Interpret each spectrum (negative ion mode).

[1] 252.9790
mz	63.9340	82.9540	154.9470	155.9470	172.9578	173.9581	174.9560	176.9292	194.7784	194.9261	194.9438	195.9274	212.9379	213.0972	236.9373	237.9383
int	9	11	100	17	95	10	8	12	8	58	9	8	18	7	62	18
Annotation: Reads as inorganic or metal-containing ion. The spectrum may be mixed. Observed at 244 s. Energy setting: 30.

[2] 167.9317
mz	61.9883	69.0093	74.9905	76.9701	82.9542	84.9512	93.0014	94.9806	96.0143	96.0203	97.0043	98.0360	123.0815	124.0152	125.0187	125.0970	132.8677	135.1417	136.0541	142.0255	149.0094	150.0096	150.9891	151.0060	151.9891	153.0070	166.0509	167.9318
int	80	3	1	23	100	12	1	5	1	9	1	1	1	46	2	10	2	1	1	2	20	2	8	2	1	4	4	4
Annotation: Not annotated. Observed at 50 s. Energy setting: 30.

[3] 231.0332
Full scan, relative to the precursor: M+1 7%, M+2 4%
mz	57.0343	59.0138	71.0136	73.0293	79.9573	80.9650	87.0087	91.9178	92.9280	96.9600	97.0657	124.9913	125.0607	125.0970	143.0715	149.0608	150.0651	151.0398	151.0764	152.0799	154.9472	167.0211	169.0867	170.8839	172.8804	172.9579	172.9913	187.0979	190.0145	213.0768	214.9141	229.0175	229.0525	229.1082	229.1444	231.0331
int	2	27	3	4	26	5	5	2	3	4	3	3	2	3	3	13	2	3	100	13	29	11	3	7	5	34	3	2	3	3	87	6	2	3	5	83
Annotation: Likely formula C9H12O5S ([M-H]-, ion C9H11O5S-). Observed at 47 s. Energy setting: 30.

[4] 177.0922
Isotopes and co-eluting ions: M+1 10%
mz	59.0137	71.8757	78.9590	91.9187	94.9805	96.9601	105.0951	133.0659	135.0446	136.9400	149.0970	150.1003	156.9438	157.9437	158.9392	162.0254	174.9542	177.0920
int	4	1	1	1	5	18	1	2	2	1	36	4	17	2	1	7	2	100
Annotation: Likely formula C11H14O2 ([M-H]-, ion C11H13O2-). Observed at 371 s. Energy setting: 30.

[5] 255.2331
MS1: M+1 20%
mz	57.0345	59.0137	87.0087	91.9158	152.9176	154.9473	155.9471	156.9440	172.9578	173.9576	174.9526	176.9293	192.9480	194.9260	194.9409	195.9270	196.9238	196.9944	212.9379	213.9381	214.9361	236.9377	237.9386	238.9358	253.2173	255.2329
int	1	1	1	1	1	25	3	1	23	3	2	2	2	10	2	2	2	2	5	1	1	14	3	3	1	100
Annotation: The ion is C16H31O2-. Observed at 629 s. Energy setting: 30.

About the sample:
Organism: Homo sapiens
Acquired on: Thermo Q Exactive Orbitrap
Treatment: placebo
Clinical group: healthy control
Material: blood serum
Run details: chromatography: Reversed phase; ACQUITY UPLC BEH C18 (50 x 2.1 mm, 1.7 µm)
Dataset: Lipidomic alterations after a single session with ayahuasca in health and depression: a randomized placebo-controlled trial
